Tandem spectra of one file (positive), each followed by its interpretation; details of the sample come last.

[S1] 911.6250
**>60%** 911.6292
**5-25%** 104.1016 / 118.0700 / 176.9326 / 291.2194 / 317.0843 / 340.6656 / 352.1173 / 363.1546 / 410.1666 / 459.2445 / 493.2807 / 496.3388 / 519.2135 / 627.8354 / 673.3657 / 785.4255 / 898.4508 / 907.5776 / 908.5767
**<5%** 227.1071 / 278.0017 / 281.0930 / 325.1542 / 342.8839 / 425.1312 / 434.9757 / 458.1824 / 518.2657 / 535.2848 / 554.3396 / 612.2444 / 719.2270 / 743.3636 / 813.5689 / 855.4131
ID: Ion formula probably C45H92NaO16+. This ion alone may not settle the call. RT 372 s.

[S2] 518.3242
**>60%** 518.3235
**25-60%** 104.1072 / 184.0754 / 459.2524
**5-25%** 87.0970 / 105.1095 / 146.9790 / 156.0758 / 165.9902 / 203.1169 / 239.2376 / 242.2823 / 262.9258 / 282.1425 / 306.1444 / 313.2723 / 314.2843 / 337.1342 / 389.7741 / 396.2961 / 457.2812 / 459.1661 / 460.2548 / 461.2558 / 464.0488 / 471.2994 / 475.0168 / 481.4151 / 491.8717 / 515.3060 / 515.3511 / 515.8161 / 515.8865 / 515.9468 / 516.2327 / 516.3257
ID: Likely the lipid LPC 16:0 (C24H50NO7P, [M+Na]+). RT 365 s.

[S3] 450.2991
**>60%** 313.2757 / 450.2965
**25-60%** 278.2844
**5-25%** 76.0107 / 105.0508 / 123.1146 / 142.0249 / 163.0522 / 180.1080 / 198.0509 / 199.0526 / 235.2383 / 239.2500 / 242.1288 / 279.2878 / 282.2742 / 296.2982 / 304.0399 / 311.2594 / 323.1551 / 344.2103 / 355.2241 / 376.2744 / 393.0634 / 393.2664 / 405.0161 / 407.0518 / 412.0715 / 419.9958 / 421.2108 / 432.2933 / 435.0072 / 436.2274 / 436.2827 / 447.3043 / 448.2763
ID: A weak lead: LPE O-17:2, C22H44NO6P, [M+H]+. This scan alone may not settle the call. RT 363 s.
Peaks:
  163.0522 = C6H12O3P+
  199.0526 = C9H12O3P+
  278.2844 = C19H36N+
  296.2982 = C19H38NO+
  311.2594 = C19H35O3+
  313.2757 = C19H37O3+
  355.2241 = C16H36O6P+ (C6H9N lost)
  432.2933 = C22H43NO5P+ (H2O lost)
  436.2827 = C21H43NO6P+ (CH2 lost)
  450.2965 = precursor

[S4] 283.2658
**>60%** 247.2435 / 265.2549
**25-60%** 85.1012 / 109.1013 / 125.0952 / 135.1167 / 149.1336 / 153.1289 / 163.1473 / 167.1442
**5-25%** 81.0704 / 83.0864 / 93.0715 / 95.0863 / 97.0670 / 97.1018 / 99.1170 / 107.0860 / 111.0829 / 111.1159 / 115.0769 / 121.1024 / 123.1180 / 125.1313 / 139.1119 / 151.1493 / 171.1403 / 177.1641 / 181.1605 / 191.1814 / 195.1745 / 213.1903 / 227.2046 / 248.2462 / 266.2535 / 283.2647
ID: The ion is C18H35O2+. This scan alone may not settle the call. RT 377 s.
Peaks:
  81.0704 = C6H9+
  83.0864 = C6H11+
  85.1012 = C6H13+
  93.0715 = C7H9+
  95.0863 = C7H11+
  97.1018 = C7H13+
  99.1170 = C7H15+
  107.0860 = C8H11+
  109.1013 = C8H13+
  111.1159 = C8H15+
  115.0769 = C6H11O2+
  121.1024 = C9H13+
  123.1180 = C9H15+
  125.0952 = C8H13O+
  135.1167 = C10H15+
  139.1119 = C9H15O+
  149.1336 = C11H17+
  151.1493 = C11H19+
  153.1289 = C10H17O+
  167.1442 = C11H19O+
  171.1403 = C10H19O2+
  181.1605 = C12H21O+
  195.1745 = C13H23O+ (C5H12O lost)
  247.2435 = C18H31+ (2 H2O lost)
  265.2549 = C18H33O+ (H2O lost)
  283.2647 = precursor

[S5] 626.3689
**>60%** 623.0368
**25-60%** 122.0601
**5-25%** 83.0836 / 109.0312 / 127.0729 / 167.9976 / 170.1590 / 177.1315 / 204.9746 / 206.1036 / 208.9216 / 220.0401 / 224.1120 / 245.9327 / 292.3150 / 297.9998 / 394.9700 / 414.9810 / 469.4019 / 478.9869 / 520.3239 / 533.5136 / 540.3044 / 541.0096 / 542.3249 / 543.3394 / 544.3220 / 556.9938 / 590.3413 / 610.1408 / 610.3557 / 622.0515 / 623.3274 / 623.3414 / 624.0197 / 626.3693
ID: Ion formula probably C29H57NO11P+. This ion alone may not settle the call. Much of the strong signal is not assigned to this ion. RT 364 s.

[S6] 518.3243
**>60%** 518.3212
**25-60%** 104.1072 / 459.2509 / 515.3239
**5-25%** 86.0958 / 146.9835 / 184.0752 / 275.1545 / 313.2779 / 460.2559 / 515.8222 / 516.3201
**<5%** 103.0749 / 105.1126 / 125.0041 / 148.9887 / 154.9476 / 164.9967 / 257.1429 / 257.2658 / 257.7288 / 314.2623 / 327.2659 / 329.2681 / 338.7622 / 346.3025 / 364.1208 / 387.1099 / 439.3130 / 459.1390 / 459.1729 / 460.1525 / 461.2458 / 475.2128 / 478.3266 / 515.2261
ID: A weak lead: LPC 16:0, C24H50NO7P, [M+Na]+. RT 367 s.
Peaks:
  86.0958 = C5H12N+
  104.1072 = C5H14NO+
  459.2509 = C21H41NaO7P+ (C3H9N lost)
  518.3212 = precursor

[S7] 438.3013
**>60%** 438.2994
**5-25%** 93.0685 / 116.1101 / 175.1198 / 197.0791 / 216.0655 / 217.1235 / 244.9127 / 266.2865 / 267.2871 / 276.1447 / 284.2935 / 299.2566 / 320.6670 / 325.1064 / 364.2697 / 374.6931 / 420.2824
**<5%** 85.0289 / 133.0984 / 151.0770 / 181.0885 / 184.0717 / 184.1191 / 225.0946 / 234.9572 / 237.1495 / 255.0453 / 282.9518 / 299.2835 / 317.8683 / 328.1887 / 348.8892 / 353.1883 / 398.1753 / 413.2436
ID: The ion is C21H45NO6P+. This scan alone may not settle the call. RT 372 s.

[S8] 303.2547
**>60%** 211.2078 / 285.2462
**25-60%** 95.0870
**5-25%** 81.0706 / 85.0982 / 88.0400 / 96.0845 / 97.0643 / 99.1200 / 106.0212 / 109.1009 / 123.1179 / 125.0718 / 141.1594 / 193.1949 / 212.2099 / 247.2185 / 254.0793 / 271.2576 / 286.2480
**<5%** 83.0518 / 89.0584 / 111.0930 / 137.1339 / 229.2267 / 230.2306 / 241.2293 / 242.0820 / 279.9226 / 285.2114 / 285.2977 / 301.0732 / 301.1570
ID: A weak lead: MG 14:0, C17H34O4, [M+H]+. RT 376 s.
Peaks:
  81.0706 = C6H9+
  95.0870 = C7H11+
  97.0643 = C6H9O+
  109.1009 = C8H13+
  123.1179 = C9H15+
  137.1339 = C10H17+
  193.1949 = C14H25+
  211.2078 = C14H27O+ (C3H8O3 lost)
  285.2462 = C17H33O3+ (H2O lost)

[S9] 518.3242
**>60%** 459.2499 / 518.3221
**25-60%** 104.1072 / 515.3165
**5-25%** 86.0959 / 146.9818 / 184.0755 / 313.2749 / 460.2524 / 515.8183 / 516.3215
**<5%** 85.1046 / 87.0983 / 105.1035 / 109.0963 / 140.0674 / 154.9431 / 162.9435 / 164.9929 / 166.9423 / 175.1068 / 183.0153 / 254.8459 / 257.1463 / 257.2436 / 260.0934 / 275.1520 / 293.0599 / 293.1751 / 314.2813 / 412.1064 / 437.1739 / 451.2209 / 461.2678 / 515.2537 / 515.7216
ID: A weak lead: LPC 16:0, C24H50NO7P, [M+Na]+. RT 368 s.
Peaks:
  86.0959 = C5H12N+
  104.1072 = C5H14NO+
  146.9818 = C2H5NaO4P+
  313.2749 = C19H37O3+
  459.2499 = C21H41NaO7P+ (C3H9N lost)
  461.2678 = C21H43NaO7P+ (C3H7N lost)
  518.3221 = precursor

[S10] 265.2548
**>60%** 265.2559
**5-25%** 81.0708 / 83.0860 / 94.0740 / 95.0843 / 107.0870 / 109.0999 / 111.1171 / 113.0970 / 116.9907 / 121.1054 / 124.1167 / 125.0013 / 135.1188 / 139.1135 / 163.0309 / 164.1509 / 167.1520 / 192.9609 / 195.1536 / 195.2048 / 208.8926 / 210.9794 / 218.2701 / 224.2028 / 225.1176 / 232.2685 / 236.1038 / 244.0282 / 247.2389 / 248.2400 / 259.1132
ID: Ion formula probably C18H33O+. RT 377 s.

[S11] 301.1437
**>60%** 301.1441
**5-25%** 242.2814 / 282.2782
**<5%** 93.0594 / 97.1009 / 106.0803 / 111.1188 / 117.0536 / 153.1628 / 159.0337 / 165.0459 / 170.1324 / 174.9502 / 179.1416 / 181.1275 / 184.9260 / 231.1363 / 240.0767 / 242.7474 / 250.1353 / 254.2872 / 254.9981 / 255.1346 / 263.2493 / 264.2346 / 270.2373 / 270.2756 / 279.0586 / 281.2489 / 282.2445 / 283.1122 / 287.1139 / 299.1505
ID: Ion formula probably C16H22NaO4+. This scan alone may not settle the call. RT 364 s.

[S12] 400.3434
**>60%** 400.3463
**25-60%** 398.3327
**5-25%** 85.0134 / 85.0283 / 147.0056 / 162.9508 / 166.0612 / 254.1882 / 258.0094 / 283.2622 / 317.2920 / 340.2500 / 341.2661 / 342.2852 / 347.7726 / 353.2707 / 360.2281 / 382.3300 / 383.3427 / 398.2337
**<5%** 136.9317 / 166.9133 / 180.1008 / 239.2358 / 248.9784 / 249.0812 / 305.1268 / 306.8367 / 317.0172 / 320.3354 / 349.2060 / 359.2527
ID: The ion is C23H46NO4+. RT 372 s.

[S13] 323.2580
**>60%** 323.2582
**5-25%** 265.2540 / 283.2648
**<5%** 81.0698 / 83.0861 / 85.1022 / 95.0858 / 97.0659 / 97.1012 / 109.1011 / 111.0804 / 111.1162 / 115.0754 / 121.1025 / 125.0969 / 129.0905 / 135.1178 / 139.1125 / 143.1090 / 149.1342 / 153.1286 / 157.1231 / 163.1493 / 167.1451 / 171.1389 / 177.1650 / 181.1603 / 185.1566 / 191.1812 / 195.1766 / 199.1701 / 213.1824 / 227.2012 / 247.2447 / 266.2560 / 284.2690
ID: Ion formula probably C18H36NaO3+. RT 379 s.
Peaks:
  81.0698 = C6H9+
  83.0861 = C6H11+
  85.1022 = C6H13+
  95.0858 = C7H11+
  97.0659 = C6H9O+
  97.1012 = C7H13+
  109.1011 = C8H13+
  111.0804 = C7H11O+
  111.1162 = C8H15+
  115.0754 = C6H11O2+
  121.1025 = C9H13+
  125.0969 = C8H13O+
  129.0905 = C7H13O2+
  135.1178 = C10H15+
  139.1125 = C9H15O+
  143.1090 = C8H15O2+
  149.1342 = C11H17+
  153.1286 = C10H17O+
  157.1231 = C9H17O2+
  163.1493 = C12H19+
  167.1451 = C11H19O+
  171.1389 = C10H19O2+
  177.1650 = C13H21+
  181.1603 = C12H21O+
  185.1566 = C11H21O2+
  195.1766 = C13H23O+
  199.1701 = C12H23O2+
  227.2012 = C14H27O2+ (C4H9NaO lost)
  247.2447 = C18H31+ (H5NaO3 lost)
  283.2648 = C18H35O2+ (HNaO lost)
  323.2582 = precursor

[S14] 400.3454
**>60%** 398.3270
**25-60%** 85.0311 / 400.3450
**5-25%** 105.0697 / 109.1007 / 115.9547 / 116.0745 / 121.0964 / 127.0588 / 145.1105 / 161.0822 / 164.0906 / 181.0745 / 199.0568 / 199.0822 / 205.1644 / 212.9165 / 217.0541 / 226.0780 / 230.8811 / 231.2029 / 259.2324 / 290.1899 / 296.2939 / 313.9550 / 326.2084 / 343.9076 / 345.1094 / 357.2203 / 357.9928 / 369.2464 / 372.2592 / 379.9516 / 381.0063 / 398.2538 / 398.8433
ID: Ion formula probably C23H46NO4+. RT 363 s.

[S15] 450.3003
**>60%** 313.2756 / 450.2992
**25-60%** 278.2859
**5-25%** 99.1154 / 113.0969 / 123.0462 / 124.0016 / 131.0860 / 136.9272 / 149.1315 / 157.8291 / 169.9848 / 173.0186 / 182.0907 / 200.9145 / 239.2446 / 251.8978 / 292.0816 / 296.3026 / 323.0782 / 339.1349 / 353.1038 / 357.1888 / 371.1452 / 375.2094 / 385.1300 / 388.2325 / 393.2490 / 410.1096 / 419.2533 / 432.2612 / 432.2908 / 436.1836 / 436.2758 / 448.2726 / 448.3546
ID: Ion formula probably C22H45NO6P+. This scan alone may not settle the call. RT 365 s.

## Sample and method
Organism or sample type: Homo sapiens
Acquired on: impact
Study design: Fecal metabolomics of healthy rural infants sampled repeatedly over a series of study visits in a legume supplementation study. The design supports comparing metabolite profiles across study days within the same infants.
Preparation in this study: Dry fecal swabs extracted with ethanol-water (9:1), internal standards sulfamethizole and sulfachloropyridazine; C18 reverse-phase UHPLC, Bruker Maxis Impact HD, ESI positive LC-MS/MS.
Clinical group: healthy
Time: day 6
Material: feces
Method: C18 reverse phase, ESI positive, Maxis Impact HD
Extract: ethanol-water (9:1)
Data set: Malawi Legume Study
Tags: Stool, metabolomics
